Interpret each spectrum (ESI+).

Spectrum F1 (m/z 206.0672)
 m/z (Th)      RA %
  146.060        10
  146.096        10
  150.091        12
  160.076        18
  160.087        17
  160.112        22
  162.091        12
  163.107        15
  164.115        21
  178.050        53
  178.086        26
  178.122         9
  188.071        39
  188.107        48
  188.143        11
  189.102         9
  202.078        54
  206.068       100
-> Best ion formula, uncertain: C8H8N5O2+. This spectrum alone may not be enough to confirm it. Eluted at 2.2 min.

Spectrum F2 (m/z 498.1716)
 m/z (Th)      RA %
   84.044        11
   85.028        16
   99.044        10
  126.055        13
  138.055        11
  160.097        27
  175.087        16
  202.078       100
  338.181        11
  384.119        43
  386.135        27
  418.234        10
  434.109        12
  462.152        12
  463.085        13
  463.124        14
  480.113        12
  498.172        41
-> By mass alone: 160.097 C7H14NO3+, 138.055 C7H8NO2+, 126.055 C6H8NO2+, 99.044 C5H7O2+, 85.028 C4H5O2+, 84.044 C4H6NO+. No formula scored well. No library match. Eluted at 2.1 min.

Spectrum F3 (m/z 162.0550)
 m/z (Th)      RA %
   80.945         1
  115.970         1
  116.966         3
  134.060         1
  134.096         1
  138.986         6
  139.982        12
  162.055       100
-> Best ion formula, uncertain: C9H8NO2+. This spectrum alone may not be enough to confirm it. Eluted at 2.3 min.

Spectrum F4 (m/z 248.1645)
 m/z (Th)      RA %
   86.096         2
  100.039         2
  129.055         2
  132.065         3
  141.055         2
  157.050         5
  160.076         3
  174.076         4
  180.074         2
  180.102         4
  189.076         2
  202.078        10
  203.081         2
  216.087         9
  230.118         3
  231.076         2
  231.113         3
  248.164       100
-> Best ion formula, uncertain: C15H22NO2+. Eluted at 2.1 min.

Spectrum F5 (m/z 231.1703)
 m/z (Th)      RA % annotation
   72.081        47 C4H10N+
   84.081         5 C5H10N+
   86.096       100 C5H12N+
  118.086         3
  132.102         4
  185.165         4
  202.078         3
  231.170        11 C11H23N2O3+ (precursor)
-> Tentatively H-Ile-Val-OH, CCC(C)C(N)C(=O)NC(C(=O)O)C(C)C or a related isomer (C11H22N2O3, [M+H]+). Eluted at 2.3 min.
Possible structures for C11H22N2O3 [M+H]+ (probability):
  H-Ile-Val-OH, CCC(C)C(N)C(=O)NC(C(=O)O)C(C)C, p=0.51
  Leucylvaline, CC(C)CC(N)C(=O)NC(C(=O)O)C(C)C, p=0.06
  other, p=0.43

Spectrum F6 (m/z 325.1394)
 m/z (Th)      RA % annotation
  202.078        16
  220.097         7 C12H14NO3+
  233.081         7 C13H13O4+ (loss of C2H8N2O2)
  261.075         9 C14H13O5+ (loss of CH8N2O)
  261.123        10 C14H17N2O3+ (loss of CH2O2 + H2O)
  262.107        12 C14H16NO4+ (loss of CH5NO2)
  265.082         7 C12H13N2O5+ (loss of C3H8O)
  279.097         8 C13H15N2O5+ (loss of C2H6O)
  279.134        15 C14H19N2O4+ (loss of CH2O2)
  280.118         8 C14H18NO5+ (loss of CH3NO)
  289.118        12 C15H17N2O4+ (loss of 2 H2O)
  290.102         9 C15H16NO5+ (loss of H2O + NH3)
  293.113         7 C14H17N2O5+ (loss of CH4O)
  307.081         7
  307.092        16
  307.129        43 C15H19N2O5+ (loss of H2O)
  308.113        16 C15H18NO6+ (loss of NH3)
  325.139       100 C15H21N2O6+ (precursor)
-> Ion C15H21N2O6+, likely [M+H]+ of C15H20N2O6; structure open. Eluted at 2.3 min.

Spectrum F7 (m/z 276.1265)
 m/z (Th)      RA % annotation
   60.081         5 C3H10N+
   85.028       100 C4H5O2+
  115.021        22 C5H7OS+
  144.102         4
  202.078         5
  217.053        13 C9H13O4S+ (loss of C3H9N)
  276.126        52 C12H22NO4S+ (precursor)
-> Best ion formula, uncertain: C12H22NO4S+. Eluted at 2.3 min.

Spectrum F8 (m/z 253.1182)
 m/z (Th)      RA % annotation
   59.049        13  C3H7O+
   60.044        50 C2H6NO+
   87.044        28 C4H7O2+
   89.060        48 C4H9O2+
  103.039        68 C4H7O3+
  120.081        59 C8H10N+
  121.086        15
  131.070        14 C6H11O3+
  133.086        25 C6H13O3+
  166.086       100 C9H12NO2+ (loss of C3H5NO2)
  202.078        12
  207.113        30 C11H15N2O2+ (loss of CH2O2)
  207.122         8
  208.097         9 C11H14NO3+ (loss of CH3NO)
  235.108        24 C12H15N2O3+ (loss of H2O)
  235.144         7
  236.092         8 C12H14NO4+ (loss of NH3)
  253.118        81 C12H17N2O4+ (precursor)
-> Tentatively Ser-phe, NC(CO)C(=O)NC(Cc1ccccc1)C(=O)O or a related isomer (C12H16N2O4, [M+H]+). Likely class: Carboxylic acids and derivatives. Eluted at 2.3 min.
Possible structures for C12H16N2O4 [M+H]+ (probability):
  Ser-phe, NC(CO)C(=O)NC(Cc1ccccc1)C(=O)O, p=0.51
  other, p=0.49

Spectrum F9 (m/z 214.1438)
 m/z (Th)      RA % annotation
   88.039         3 C3H6NO2+
   93.070         3   C7H9+
   95.049         5  C6H7O+
   95.086         3  C7H11+
  105.045         5
  105.070         2   C8H9+
  119.085        15 C9H11+ (loss of C2H9NO3)
  133.101         8 C10H13+ (loss of CH7NO3)
  136.112        22 C9H14N+ (loss of C2H6O3)
  141.000        16
  142.086         7 C7H12NO2+ (loss of C4H8O)
  154.123        12 C9H16NO+ (loss of C2H4O2)
  158.027         9
  178.123         4 C11H16NO+ (loss of 2 H2O)
  196.097         3
  196.133        23 C11H18NO2+ (loss of H2O)
  202.078         5
  214.144       100 C11H20NO3+ (precursor)
-> Ion C11H20NO3+, likely [M+H]+ of C11H19NO3; structure open. Eluted at 2.2 min.

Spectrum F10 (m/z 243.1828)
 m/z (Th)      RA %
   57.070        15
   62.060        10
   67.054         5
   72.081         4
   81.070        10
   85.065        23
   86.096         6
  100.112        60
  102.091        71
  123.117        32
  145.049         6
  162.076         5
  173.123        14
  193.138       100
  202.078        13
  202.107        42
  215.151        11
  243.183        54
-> Neutral losses: C2H4 to 215.151. By mass alone: 123.117 C9H15+, 102.091 C5H12NO+, 100.112 C6H14N+, 86.096 C5H12N+, 81.070 C6H9+, 62.060 C2H8NO+, 57.070 C4H9+. No formula scored well. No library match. Eluted at 2.2 min.

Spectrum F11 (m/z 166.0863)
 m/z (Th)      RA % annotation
   84.960         4
  106.065         1 C7H8N+ (loss of C2H4O2)
  120.044         4 C7H6NO+ (loss of C2H6O)
  120.081         8 C8H10N+ (loss of CH2O2)
  122.060         3 C7H8NO+ (loss of C2H4O)
  123.068         5
  124.039         1 C6H6NO2+ (loss of C3H6)
  124.076         3 C7H10NO+ (loss of C2H2O)
  134.060         2 C8H8NO+ (loss of CH4O)
  137.987         2
  138.055         3 C7H8NO2+ (loss of C2H4)
  138.091         3 C8H12NO+ (loss of CO)
  140.071         2 C7H10NO2+ (loss of C2H2)
  142.967         3
  142.978         2
  148.112        23
  151.063        12 C8H9NO2+•
  166.086       100 C9H12NO2+ (precursor)
-> Ion formula C9H12NO2+; adduct and structure open. Eluted at 2.0 min.

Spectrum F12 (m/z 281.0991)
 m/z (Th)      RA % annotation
  120.065         9 C4H10NO3+
  136.062       100 C5H6N5+
  162.041        62 C6H4N5O+
  202.078         5
  221.092         4
  235.108         3
  263.103         9
  263.139        11
  264.123         3
  281.099        15 C10H13N6O4+ (precursor)
-> Tentatively 3-hydroxy-2-(7H-purin-6-ylcarbamoylamino)butanoic acid, CC(O)C(NC(=O)Nc1ncnc2nc[nH]c12)C(=O)O (C10H12N6O4, [M+H]+). Eluted at 2.3 min.
Possible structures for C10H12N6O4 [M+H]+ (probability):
  3-hydroxy-2-(7H-purin-6-ylcarbamoylamino)butanoic acid, CC(O)C(NC(=O)Nc1ncnc2nc[nH]c12)C(=O)O, p=0.63
  other, p=0.37

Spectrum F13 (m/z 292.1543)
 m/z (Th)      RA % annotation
   70.065         1  C4H8N+
   86.096         1 C5H12N+
   87.044         1 C4H7O2+
  114.091         2 C6H12NO+
  202.078         4
  206.081         1 C11H12NO3+ (loss of C5H10O)
  216.138         2 C14H18NO+ (loss of C2H4O3)
  246.112         2 C14H16NO3+ (loss of C2H6O)
  247.108         1
  248.165         2 C15H22NO2+ (loss of CO2)
  260.128         3 C15H18NO3+ (loss of CH4O)
  264.123         2 C14H18NO4+ (loss of C2H4)
  274.107         4
  274.127         1
  274.144         2 C16H20NO3+ (loss of H2O)
  275.102         2
  275.139         2
  292.154       100 C16H22NO4+ (precursor)
-> Best ion formula, uncertain: C16H22NO4+. Eluted at 2.3 min.

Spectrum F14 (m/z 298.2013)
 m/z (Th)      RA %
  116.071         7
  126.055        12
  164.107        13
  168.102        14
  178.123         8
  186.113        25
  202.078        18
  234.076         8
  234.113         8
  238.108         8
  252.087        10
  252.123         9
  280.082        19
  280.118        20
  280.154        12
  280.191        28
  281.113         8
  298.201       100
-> Ion formula C16H28NO4+; adduct and structure open. A better scan would help confirm this. Eluted at 2.1 min.

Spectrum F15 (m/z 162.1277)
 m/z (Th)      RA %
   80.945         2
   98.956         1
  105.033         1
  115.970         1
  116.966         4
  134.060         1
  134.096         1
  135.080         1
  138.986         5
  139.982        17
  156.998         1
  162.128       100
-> Likely inorganic or metal-containing ion. Eluted at 2.3 min.

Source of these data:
Mass spectrometer: Orbitrap Exploris 120
Preparation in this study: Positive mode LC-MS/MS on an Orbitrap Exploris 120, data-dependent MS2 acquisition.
Sample: method: positive mode, MS2, Orbitrap Exploris 120; material: algal extract mixed with marine dissolved organic matter
Data set: DOM Interlab LCMS Study - Lab 19
Keywords: Marine DOM, Algal Extract, Interlab LCMS Study
